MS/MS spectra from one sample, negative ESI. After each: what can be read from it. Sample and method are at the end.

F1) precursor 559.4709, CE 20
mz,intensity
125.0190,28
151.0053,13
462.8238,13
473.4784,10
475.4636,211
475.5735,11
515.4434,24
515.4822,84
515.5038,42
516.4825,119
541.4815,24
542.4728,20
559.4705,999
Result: Tentative composition C36H63O4-. This scan alone may not settle the call. Observed at 6.2 min.

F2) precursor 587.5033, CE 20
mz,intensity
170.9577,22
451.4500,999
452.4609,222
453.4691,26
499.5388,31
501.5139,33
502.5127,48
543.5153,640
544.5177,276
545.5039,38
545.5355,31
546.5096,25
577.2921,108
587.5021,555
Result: Ion C38H67O4-, likely [M-H]- of C38H68O4; structure open. This scan alone may not settle the call. Confidence 0.92. Observed at 6.2 min.
Peaks: 587.5021: C38H67O4- precursor | 543.5153: C37H67O2- | 451.4500: C30H59O2-

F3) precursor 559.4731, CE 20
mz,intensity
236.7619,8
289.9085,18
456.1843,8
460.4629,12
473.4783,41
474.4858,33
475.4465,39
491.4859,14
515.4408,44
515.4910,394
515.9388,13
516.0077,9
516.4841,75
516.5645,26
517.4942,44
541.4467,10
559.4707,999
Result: Tentative composition C36H63O4-. This scan alone may not settle the call. Observed at 6.1 min.

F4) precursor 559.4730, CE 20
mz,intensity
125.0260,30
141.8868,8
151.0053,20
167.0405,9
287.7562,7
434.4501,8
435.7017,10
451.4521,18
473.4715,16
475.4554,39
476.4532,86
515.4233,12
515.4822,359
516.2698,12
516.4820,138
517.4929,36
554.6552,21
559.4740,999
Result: Tentative composition C36H63O4-. This scan alone may not settle the call. Confidence 0.70. Observed at 6.2 min.
Peaks: 559.4740: C36H63O4- precursor | 515.4822: C35H63O2- | 473.4715: C33H61O- | 451.4521: C30H59O2-

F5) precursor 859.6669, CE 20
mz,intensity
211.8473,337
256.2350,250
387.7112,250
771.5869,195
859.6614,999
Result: Tentative composition C52H91O9-. This scan alone may not settle the call. Observed at 6.2 min.

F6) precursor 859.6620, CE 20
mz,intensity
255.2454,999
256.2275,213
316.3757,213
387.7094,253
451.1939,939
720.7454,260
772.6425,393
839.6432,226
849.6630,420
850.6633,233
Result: Tentative composition C52H91O9-. This scan alone may not settle the call. Much of the strong signal is not assigned to this ion. Observed at 6.2 min.

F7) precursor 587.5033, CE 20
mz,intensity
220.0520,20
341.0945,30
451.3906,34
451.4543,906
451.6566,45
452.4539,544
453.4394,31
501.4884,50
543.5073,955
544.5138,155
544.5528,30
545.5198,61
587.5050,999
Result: The ion is C38H67O4-. This scan alone may not settle the call. Observed at 6.2 min.

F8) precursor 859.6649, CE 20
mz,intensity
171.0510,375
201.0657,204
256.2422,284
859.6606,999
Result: Tentative composition C52H91O9-. This scan alone may not settle the call. Observed at 6.2 min.

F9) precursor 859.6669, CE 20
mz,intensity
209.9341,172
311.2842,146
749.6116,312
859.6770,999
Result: Tentative composition C52H91O9-. This scan alone may not settle the call. Observed at 6.2 min.

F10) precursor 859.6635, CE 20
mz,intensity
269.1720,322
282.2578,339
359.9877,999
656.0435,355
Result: Tentative composition C52H91O9-. This scan alone may not settle the call. Observed at 6.2 min.

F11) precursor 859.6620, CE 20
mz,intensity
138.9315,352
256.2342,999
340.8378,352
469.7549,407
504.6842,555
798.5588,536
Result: Tentative composition C52H91O9-. This scan alone may not settle the call. Observed at 6.2 min.

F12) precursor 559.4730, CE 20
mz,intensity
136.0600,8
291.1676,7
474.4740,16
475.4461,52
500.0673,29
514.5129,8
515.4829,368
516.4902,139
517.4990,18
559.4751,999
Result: Tentative composition C36H63O4-. This scan alone may not settle the call. Confidence 0.70. Observed at 6.2 min.
Peaks: 559.4751: C36H63O4- precursor | 515.4829: C35H63O2-

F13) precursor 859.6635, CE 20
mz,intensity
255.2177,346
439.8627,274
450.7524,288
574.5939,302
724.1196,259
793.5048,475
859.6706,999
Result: Tentative composition C52H91O9-. This scan alone may not settle the call. Observed at 6.2 min.

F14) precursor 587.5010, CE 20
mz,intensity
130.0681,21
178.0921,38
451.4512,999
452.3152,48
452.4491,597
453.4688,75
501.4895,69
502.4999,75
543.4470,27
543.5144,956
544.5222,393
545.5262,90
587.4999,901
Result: Ion C38H67O4-, likely [M-H]- of C38H68O4; structure open. This scan alone may not settle the call. Confidence 0.90. Observed at 6.2 min.
Peaks: 587.4999: C38H67O4- precursor | 543.5144: C37H67O2- | 453.4688: C30H61O2- | 451.4512: C30H59O2-

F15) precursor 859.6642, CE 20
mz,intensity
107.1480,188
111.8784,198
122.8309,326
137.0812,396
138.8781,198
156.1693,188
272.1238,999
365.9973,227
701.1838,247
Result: Tentative composition C52H91O9-. This scan alone may not settle the call. Much of the strong signal is not assigned to this ion. Observed at 6.2 min.

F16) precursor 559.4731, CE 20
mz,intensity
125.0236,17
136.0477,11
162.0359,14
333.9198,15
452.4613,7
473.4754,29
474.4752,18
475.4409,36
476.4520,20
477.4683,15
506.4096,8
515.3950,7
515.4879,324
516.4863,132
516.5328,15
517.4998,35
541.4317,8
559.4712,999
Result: The ion is C36H63O4-. This scan alone may not settle the call. Observed at 6.1 min.

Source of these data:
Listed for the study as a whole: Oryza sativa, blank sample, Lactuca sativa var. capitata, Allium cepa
MS platform: Waters Xevo G2 Q-Tof
This injection: tissue: leaf, stem; growth med: soil (promix and vermiculite); organism: Arachis hypogaea
Data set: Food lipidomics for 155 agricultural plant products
